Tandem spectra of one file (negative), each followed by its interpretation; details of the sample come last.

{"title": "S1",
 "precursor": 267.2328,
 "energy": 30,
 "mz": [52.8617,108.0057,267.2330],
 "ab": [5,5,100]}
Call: Composition C17H31O2-; not identified further. This scan alone may not settle the call. Observed at 338 s.

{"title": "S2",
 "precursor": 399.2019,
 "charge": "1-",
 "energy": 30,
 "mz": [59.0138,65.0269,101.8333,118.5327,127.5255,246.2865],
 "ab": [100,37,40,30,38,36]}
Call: Composition C20H31O8-; not identified further. Some main peaks are unassigned, so the spectrum may be mixed. The spectrum may be mixed. Observed at 340 s.

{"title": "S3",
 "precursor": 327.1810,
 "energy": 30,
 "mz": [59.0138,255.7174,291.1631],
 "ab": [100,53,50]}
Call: Ion formula probably C17H27O6-. The spectrum may be mixed. Observed at 340 s.

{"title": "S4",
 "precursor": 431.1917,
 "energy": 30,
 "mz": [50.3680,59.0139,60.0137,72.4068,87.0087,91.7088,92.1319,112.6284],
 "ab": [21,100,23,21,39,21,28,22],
 "label": ["","C2H3O2-","","","C3H3O3-","","",""]}
Call: Ion formula probably C20H31O10-. The spectrum may be mixed. Observed at 340 s.

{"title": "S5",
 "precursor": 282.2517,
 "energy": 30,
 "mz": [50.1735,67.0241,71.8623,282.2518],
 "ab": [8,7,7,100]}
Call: Ion formula probably C18H33O2-. The selected precursor is its M+1 isotope peak. Observed at 340 s.

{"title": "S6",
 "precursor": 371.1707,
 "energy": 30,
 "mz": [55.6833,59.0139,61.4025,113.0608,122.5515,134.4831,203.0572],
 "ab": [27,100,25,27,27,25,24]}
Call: Composition C18H27O8-; not identified further. The spectrum may be mixed. Observed at 338 s.

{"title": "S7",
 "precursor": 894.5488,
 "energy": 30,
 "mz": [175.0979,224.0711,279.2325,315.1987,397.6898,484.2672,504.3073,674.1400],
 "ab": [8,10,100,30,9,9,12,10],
 "label": ["C8H15O4-","C14H10NO2-","C18H31O2-","C23H25N-•","","C21H43NO9P-","",""]}
Call: Ion formula probably C48H81NO12P-. Observed at 340 s.
Ranked candidates: CCCCCC=CCC=CCCCCCCCC(=O)OCC(COP(=O)([O-])OCC[N+](C)(C)C)OC(=O)CCCC=CCC1C=CC(=O)C1C=CC(O)CCCCC as [M+CH3COO]-: 7%; CCCCCC=CCC=CCCCCCCCC(=O)OC(COC(=O)CCCC=CCC1C=CC(=O)C1C=CC(O)CCCCC)COP(=O)([O-])OCC[N+](C)(C)C as [M+CH3COO]-: 6%; CCCCCC=CCC=CCCCCCCCCCCCC(=O)OC(COC(=O)CCCC=CCC1C=CC(=O)C1C=CC(O)CCCCC)COP(=O)(O)OCCN as [M+HCOO]-: 5%; not listed: 82%

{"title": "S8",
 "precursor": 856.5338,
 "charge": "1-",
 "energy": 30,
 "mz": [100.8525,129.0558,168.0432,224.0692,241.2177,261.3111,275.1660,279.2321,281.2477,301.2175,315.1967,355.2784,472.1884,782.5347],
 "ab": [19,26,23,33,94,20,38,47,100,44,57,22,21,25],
 "label": ["","C6H9O3-","C4H11NO4P-","C7H15NO5P-","C15H29O2-","","C17H23O3-","C18H31O2-","C18H33O2-","C20H29O2-","C20H27O3-","","","C43H77NO9P- loss of C2H2O3"]}
Call: Ion formula probably C45H79NO12P-. Observed at 339 s.

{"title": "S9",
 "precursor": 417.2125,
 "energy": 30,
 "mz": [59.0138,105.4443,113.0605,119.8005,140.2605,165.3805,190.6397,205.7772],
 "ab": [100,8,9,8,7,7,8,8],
 "label": ["C2H3O2-","","C6H9O2-","","","","",""]}
Call: Ion formula probably C20H33O9-. The spectrum may be mixed. Observed at 338 s.

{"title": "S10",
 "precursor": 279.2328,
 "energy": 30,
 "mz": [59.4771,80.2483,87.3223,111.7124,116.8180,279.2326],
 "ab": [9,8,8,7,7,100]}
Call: Ion formula probably C18H31O2-. This scan alone may not settle the call. Observed at 340 s.

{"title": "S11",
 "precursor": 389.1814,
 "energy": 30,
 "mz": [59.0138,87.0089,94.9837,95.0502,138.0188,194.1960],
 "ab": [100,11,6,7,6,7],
 "label": ["C2H3O2-","C3H3O3-","","C6H7O-","",""]}
Call: Ion formula probably C18H29O9-. The spectrum may be mixed. Observed at 338 s.

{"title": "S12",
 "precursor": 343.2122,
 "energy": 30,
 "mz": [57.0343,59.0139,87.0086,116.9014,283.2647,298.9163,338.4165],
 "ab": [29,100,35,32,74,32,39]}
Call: Ion formula probably C18H31O6-. This scan alone may not settle the call. The spectrum may be mixed. Observed at 339 s.

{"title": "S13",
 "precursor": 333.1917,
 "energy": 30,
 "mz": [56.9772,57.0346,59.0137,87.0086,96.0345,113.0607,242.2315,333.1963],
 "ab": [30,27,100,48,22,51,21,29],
 "label": ["","C3H5O-","C2H3O2-","C3H3O3-","","C6H9O2-","",""]}
Call: Ion formula probably C16H29O7-. The spectrum may be mixed. Observed at 339 s.

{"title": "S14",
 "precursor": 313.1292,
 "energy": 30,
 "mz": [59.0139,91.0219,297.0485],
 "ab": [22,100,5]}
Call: Ion formula probably C15H21O7-. Another ion of the same compound would help confirm this. Some main peaks are unassigned, so the spectrum may be mixed. The spectrum may be mixed. Observed at 339 s.

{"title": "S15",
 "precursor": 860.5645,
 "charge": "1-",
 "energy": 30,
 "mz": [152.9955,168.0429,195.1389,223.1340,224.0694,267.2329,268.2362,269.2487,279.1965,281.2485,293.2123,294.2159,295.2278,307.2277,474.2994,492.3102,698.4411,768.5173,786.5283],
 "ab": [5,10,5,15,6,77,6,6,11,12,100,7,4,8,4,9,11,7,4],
 "label": ["C3H6O5P-","C4H11NO4P-","C12H19O2-","C13H19O3-","C7H15NO5P-","C17H31O2-","","C17H33O2-","C17H27O3-","C18H33O2-","C18H29O3-","","C18H31O3-","C19H31O3-","C24H45NO6P-","C24H47NO7P-","C37H65NO9P-","C42H75NO9P- loss of C3H8O3","C42H77NO10P- loss of C3H6O2"]}
Call: A weak lead: PC 36:3;O2, C44H82NO10P, [M+HCOO]-. Observed at 338 s.

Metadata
MS platform: Thermo Orbitrap ID-X Tribrid
Sample: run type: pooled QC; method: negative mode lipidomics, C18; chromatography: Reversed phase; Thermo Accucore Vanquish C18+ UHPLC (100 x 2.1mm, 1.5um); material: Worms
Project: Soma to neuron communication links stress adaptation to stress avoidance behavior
